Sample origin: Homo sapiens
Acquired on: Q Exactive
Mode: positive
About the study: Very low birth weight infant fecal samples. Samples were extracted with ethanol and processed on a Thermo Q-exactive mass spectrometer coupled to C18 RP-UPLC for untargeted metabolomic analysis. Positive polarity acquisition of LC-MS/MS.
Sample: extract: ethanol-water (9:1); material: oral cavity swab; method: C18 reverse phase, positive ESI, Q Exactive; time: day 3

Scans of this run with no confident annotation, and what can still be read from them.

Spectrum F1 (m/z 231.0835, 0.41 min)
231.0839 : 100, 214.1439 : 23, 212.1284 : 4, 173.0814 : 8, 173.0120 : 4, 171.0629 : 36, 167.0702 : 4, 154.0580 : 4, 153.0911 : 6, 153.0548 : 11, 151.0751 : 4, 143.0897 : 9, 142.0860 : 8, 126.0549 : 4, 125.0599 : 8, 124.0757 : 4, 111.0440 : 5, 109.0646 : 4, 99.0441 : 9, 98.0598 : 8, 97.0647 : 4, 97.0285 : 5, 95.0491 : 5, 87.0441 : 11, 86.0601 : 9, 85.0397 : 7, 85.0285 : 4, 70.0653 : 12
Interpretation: Mass differences fit C2H4O2 to 171.0629. Small ions: 126.0549 C6H8NO2+, 124.0757 C7H10NO+, 87.0441 C4H7O2+, 86.0601 C4H8NO+, 85.0397 C3H5N2O+, 70.0653 C4H8N+. No formula scored well. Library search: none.

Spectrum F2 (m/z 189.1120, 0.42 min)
171.1016 : 8 = C9H15O3+ (loss of H2O), 170.0812 : 6, 154.0947 : 7, 153.0910 : 50 = C9H13O2+ (loss of 2 H2O), 144.1019 : 16, 142.1227 : 30, 135.0804 : 9, 125.0596 : 8 = C7H9O2+ (loss of C2H8O2), 113.0597 : 11 = C6H9O2+ (loss of C3H8O2), 111.0805 : 16 = C7H11O+ (loss of C2H6O3), 109.0648 : 42 = C7H9O+ (loss of C2H8O3), 101.0597 : 8 = C5H9O2+ (loss of C4H8O2), 98.0600 : 5, 96.0525 : 7, 95.0491 : 100 = C6H7O+ (loss of C3H10O3), 93.0699 : 14 = C7H9+ (loss of C2H8O4), 87.0441 : 8 = C4H7O2+, 86.0965 : 6, 86.0602 : 5, 85.0284 : 5 = C4H5O2+, 84.9598 : 6, 84.0445 : 6, 83.0493 : 10 = C5H7O+, 74.0603 : 5, 69.0338 : 6 = C4H5O+, 67.0546 : 4 = C5H7+, 61.0400 : 13, 56.9652 : 5
Interpretation: Likely formula C9H16O4 ([M+H]+, ion C9H17O4+). (p = 0.80)

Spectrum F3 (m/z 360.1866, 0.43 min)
260.0549 : 7, 203.0518 : 19, 191.0227 : 5, 185.0810 : 10 = C9H13O4+, 173.0119 : 10, 167.0701 : 6 = C9H11O3+, 163.0754 : 44 = C10H11O2+, 163.0602 : 20 = C6H11O5+, 145.0495 : 70 = C6H9O4+, 140.0683 : 7, 129.0179 : 17 = C5H5O4+, 127.0389 : 42 = C6H7O3+, 123.0436 : 11 = C7H7O2+, 109.0286 : 7 = C6H5O2+, 105.0335 : 19 = C7H5O+, 97.0283 : 22 = C5H5O2+, 91.0391 : 11 = C3H7O3+, 85.0285 : 100 = C4H5O2+, 69.0339 : 8 = C4H5O+
Interpretation: Likely formula C13H26O10 ([M+NH4]+, ion C13H30NO10+). A better scan would help confirm this. (p = 0.71)

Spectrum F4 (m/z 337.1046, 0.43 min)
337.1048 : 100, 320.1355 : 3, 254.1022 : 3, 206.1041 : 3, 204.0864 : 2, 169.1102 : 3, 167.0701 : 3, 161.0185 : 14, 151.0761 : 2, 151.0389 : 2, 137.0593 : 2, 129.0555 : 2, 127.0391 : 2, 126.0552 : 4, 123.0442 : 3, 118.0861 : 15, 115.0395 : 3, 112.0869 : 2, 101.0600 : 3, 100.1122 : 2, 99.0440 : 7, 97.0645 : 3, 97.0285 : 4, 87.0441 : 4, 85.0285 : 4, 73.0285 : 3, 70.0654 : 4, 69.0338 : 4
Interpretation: Small ions: 151.0761 C9H11O2+, 127.0391 C6H7O3+, 126.0552 C6H8NO2+, 123.0442 C7H7O2+, 118.0861 C5H12NO2+, 115.0395 C5H7O3+, 112.0869 C5H10N3+, 101.0600 C5H9O2+, 100.1122 C6H14N+, 99.0440 C5H7O2+, 97.0285 C5H5O2+, 87.0441 C4H7O2+, 85.0285 C4H5O2+, 73.0285 C3H5O2+, 70.0654 C4H8N+, 69.0338 C4H5O+. No formula scored well. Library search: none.

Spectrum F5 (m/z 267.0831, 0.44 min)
267.0852 : 73 = C11H16NaO6+ (precursor), 207.0654 : 16 = C11H11O4+ (loss of H5NaO2), 205.0488 : 7, 195.1014 : 6, 193.0862 : 17 = C11H13O3+ (loss of H3NaO3), 191.0215 : 10, 182.1177 : 31, 179.0706 : 6 = C10H11O3+ (loss of CH5NaO3), 177.0547 : 46 = C10H9O3+ (loss of CH7NaO3), 173.0121 : 10, 165.0543 : 13 = C9H9O3+, 161.0598 : 13 = C10H9O2+, 153.0542 : 9 = C8H9O3+, 151.0994 : 7, 151.0758 : 11 = C9H11O2+, 147.0435 : 9 = C9H7O2+, 137.0597 : 9 = C8H9O2+, 136.0618 : 100, 125.0958 : 10, 122.0713 : 9, 107.0854 : 7 = C8H11+, 103.0387 : 7 = C4H7O3+, 99.0440 : 12 = C5H7O2+, 97.0284 : 8 = C5H5O2+, 95.0491 : 9 = C6H7O+, 87.0441 : 23 = C4H7O2+, 85.0285 : 8 = C4H5O2+, 59.0496 : 7 = C3H7O+
Interpretation: Ion formula probably C11H16NaO6+. A better scan would help confirm this. (p = 0.72)

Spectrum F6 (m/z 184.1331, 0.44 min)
184.1332 : 100 = C10H18NO2+ (precursor), 167.0698 : 13, 167.0452 : 11, 142.0862 : 10 = C7H12NO2+ (loss of C3H6), 141.0548 : 25, 139.0755 : 15 = C8H11O2+ (loss of C2H7N), 139.0393 : 13, 125.0597 : 34 = C7H9O2+ (loss of C3H9N), 125.0233 : 18, 124.0757 : 13 = C7H10NO+ (loss of C3H8O), 123.0804 : 11, 123.0440 : 19, 121.0648 : 15 = C8H9O+ (loss of C2H9NO), 116.0706 : 79 = C5H10NO2+ (loss of C5H8), 113.9637 : 15, 113.0596 : 15 = C6H9O2+ (loss of C4H9N), 111.0803 : 10 = C7H11O+ (loss of C3H7NO), 109.0648 : 11 = C7H9O+ (loss of C3H9NO), 99.0440 : 37 = C5H7O2+ (loss of C5H11N), 98.0600 : 42 = C5H8NO+ (loss of C5H10O), 97.0648 : 18 = C6H9O+ (loss of C4H9NO), 96.0808 : 12 = C6H10N+ (loss of C4H8O2), 95.0491 : 39 = C6H7O+ (loss of C4H11NO), 93.0699 : 13 = C7H9+ (loss of C3H9NO2), 87.0441 : 13 = C4H7O2+ (loss of C6H11N), 81.0700 : 16 = C6H9+, 79.0544 : 11 = C6H7+, 71.0494 : 11 = C4H7O+
Interpretation: Likely formula C10H17NO2 ([M+H]+, ion C10H18NO2+). (p = 0.89)

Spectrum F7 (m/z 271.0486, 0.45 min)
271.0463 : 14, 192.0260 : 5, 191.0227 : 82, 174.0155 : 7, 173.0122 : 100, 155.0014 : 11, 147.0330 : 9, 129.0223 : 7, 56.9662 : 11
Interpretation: Likely metal adduct ion. (p = 0.67)

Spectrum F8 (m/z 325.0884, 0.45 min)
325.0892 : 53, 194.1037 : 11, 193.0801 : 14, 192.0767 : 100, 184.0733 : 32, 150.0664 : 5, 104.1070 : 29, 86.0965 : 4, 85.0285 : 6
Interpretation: Small ions: 104.1070 C5H14NO+, 85.0285 C4H5O2+. No formula scored well. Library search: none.

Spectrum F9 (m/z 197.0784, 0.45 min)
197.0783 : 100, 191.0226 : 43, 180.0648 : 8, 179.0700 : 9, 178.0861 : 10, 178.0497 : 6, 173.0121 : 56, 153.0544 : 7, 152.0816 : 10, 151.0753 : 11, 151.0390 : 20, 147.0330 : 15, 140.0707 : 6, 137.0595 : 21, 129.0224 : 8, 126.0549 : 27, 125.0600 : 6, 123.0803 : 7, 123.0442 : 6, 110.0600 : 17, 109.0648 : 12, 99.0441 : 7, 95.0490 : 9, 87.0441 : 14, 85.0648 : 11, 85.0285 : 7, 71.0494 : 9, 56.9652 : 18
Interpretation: Ion formula probably C8H14NaO4+. A better scan would help confirm this.

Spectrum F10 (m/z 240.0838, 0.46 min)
240.0828 : 50 = C9H15NNaO5+ (precursor), 223.0581 : 10 = C9H12NaO5+ (loss of NH3), 222.0741 : 26 = C9H13NNaO4+ (loss of H2O), 196.1318 : 7, 191.0214 : 8, 182.0523 : 7, 181.0838 : 12 = C8H14NaO3+ (loss of CHNO2), 181.0495 : 100 = C9H9O4+ (loss of H6NNaO), 173.0124 : 9, 167.0688 : 8 = C7H12NaO3+ (loss of C2H3NO2), 163.0754 : 20, 163.0387 : 9 = C9H7O3+ (loss of H8NNaO2), 143.1059 : 7 = C8H15O2+ (loss of CNNaO3), 137.0593 : 7 = C8H9O2+, 137.0234 : 9 = C7H5O3+, 125.0962 : 34, 123.0799 : 7, 107.0855 : 18 = C8H11+, 105.0335 : 17 = C7H5O+, 99.0440 : 17 = C5H7O2+, 97.0645 : 8 = C6H9O+, 95.0492 : 11 = C6H7O+, 93.0694 : 8 = C7H9+, 87.0442 : 11 = C4H7O2+, 81.0697 : 7 = C6H9+, 71.0492 : 8 = C4H7O+, 69.0335 : 7 = C4H5O+, 59.0496 : 11 = C3H7O+
Interpretation: Likely formula C9H15NO5 ([M+Na]+, ion C9H15NNaO5+). Another ion of the same compound would help confirm this. (p = 0.80)

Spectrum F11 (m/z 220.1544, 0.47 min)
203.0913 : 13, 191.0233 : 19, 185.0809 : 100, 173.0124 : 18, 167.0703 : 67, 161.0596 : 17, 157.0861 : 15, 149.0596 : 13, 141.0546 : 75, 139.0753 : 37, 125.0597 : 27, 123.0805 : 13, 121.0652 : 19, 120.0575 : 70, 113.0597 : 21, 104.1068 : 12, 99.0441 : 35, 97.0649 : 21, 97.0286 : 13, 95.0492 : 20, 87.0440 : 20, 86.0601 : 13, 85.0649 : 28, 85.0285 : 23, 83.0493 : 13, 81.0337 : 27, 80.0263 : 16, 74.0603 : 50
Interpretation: Small ions: 104.1068 C5H14NO+, 87.0440 C4H7O2+, 86.0601 C4H8NO+, 85.0649 C5H9O+, 74.0603 C3H8NO+. No formula scored well. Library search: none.

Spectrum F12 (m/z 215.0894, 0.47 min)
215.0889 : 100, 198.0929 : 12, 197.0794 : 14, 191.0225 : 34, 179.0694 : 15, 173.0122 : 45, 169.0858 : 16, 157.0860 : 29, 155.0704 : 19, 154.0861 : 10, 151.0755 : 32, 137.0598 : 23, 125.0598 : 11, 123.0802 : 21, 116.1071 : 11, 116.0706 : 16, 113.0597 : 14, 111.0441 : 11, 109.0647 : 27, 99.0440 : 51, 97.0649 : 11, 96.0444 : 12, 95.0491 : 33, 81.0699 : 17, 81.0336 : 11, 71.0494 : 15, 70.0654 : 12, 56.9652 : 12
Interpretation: Mass differences fit H2O to 197.0794, 2 H2O to 179.0694. Small ions: 113.0597 C6H9O2+, 99.0440 C5H7O2+, 96.0444 C5H6NO+, 95.0491 C6H7O+, 71.0494 C4H7O+, 70.0654 C4H8N+. No formula scored well. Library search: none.

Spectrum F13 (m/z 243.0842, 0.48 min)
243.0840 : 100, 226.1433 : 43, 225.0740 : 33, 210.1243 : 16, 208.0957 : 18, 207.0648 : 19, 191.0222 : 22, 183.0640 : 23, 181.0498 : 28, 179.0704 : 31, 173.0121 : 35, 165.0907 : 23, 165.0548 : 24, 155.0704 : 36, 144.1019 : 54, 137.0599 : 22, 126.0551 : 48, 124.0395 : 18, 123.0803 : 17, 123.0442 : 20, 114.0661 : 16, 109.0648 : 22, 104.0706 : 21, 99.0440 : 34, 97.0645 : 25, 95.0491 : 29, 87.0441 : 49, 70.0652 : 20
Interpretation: Mass differences fit H2O to 225.0740, C2H4O2 to 183.0640. Small ions: 126.0551 C6H8NO2+, 124.0395 C6H6NO2+, 114.0661 C4H8N3O+, 104.0706 C4H10NO2+, 87.0441 C4H7O2+, 70.0652 C4H8N+. No formula scored well. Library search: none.

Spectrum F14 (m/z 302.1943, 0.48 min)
302.1955 : 100 = C15H28NO5+ (precursor), 203.1114 : 10, 202.1073 : 87 = C9H16NO4+, 191.0222 : 19, 177.0547 : 13, 173.0121 : 35, 167.0698 : 8, 165.0546 : 7 = C9H9O3+, 162.0761 : 29 = C6H12NO4+, 153.0543 : 5 = C8H9O3+, 151.0389 : 27 = C8H7O3+, 147.0439 : 8 = C9H7O2+, 145.0498 : 19 = C6H9O4+, 141.0544 : 9 = C7H9O3+, 139.0389 : 44 = C7H7O3+, 137.0593 : 8 = C8H9O2+, 127.0391 : 13 = C6H7O3+, 123.1165 : 7 = C9H15+, 123.0443 : 12 = C7H7O2+, 111.0441 : 16 = C6H7O2+, 109.0284 : 12 = C6H5O2+, 102.0911 : 8 = C5H12NO+, 100.1122 : 10 = C6H14N+, 99.0442 : 10 = C5H7O2+, 97.0283 : 8 = C5H5O2+, 85.0650 : 10 = C5H9O+, 85.0284 : 25 = C4H5O2+, 69.0338 : 11 = C4H5O+
Interpretation: Ion formula probably C15H28NO5+. A better scan would help confirm this. (p = 0.76).
Structure candidates for C15H27NO5 [M+H]+, most likely first: CC1(C)CC(OC(=O)CCC(=O)O)CC(C)(C)N1CCO (0.50); other (0.50)

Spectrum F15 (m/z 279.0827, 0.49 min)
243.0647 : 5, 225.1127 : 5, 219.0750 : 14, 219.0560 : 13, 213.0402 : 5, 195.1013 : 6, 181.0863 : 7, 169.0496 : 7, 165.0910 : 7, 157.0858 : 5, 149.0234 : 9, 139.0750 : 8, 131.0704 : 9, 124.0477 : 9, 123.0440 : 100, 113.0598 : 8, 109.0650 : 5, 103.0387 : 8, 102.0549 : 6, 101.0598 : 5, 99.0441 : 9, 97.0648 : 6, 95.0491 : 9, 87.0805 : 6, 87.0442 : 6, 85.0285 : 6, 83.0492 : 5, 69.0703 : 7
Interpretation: Small ions: 131.0704 C6H11O3+, 123.0440 C7H7O2+, 113.0598 C6H9O2+, 109.0650 C7H9O+, 103.0387 C4H7O3+, 102.0549 C4H8NO2+, 101.0598 C5H9O2+, 99.0441 C5H7O2+, 97.0648 C6H9O+, 95.0491 C6H7O+, 87.0805 C5H11O+, 87.0442 C4H7O2+, 85.0285 C4H5O2+, 83.0492 C5H7O+, 69.0703 C5H9+. Tentative formulas, best first: C10H19N2O3S2+ (82% of fragment height); C9H15N2O8+ (76% of fragment height). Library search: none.

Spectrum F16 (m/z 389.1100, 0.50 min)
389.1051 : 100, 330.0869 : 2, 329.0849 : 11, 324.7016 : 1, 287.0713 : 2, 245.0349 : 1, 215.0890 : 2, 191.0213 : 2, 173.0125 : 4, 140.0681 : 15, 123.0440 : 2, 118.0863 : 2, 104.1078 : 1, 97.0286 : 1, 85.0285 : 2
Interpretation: Small ions: 123.0440 C7H7O2+, 118.0863 C5H12NO2+, 104.1078 C5H14NO+, 97.0286 C5H5O2+, 85.0285 C4H5O2+. No formula scored well. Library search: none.

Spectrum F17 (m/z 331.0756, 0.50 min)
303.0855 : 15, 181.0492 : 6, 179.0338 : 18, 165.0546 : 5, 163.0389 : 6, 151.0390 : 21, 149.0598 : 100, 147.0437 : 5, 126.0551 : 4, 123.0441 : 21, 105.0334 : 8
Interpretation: Small ions: 123.0441 C7H7O2+. No formula scored well. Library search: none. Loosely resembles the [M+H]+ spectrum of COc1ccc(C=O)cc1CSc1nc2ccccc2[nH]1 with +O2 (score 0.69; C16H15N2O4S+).

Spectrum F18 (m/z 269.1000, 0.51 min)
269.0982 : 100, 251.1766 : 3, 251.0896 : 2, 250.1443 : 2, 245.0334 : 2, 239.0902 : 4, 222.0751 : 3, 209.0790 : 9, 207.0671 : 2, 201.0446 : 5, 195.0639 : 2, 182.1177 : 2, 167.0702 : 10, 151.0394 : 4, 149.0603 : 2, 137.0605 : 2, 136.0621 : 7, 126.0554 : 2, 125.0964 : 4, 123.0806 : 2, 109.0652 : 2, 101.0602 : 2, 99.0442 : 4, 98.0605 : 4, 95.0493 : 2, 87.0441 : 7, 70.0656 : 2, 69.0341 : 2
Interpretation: Mass differences fit H2O to 251.0896, CH2O to 239.0902, C2H4O2 to 209.0790. Small ions: 126.0554 C6H8NO2+, 109.0652 C7H9O+, 101.0602 C5H9O2+, 99.0442 C5H7O2+, 98.0605 C5H8NO+, 95.0493 C6H7O+, 87.0441 C4H7O2+, 70.0656 C4H8N+, 69.0341 C4H5O+. No formula scored well. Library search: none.

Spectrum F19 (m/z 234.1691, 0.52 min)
215.0894 : 54, 199.0967 : 100, 199.0606 : 28, 187.0742 : 47, 181.0858 : 99, 163.0755 : 55, 155.0702 : 49, 153.0907 : 46 = C9H13O2+ (loss of C2H11NO2), 139.0751 : 62 = C8H11O2+ (loss of C3H13NO2), 137.0597 : 32, 135.0806 : 50, 125.0960 : 47, 123.0442 : 32 = C7H7O2+, 111.0804 : 37 = C7H11O+, 109.0651 : 46 = C7H9O+, 107.0858 : 42 = C8H11+, 101.0599 : 28 = C5H9O2+, 99.0441 : 74 = C5H7O2+, 97.0648 : 39 = C6H9O+, 95.0491 : 59 = C6H7O+, 93.0701 : 29 = C7H9+, 88.0394 : 49, 86.0602 : 30, 85.0285 : 37 = C4H5O2+, 84.9597 : 44, 83.0494 : 48 = C5H7O+, 71.0495 : 30 = C4H7O+, 61.0402 : 39
Interpretation: Ion formula probably C11H24NO4+. (p = 0.79)
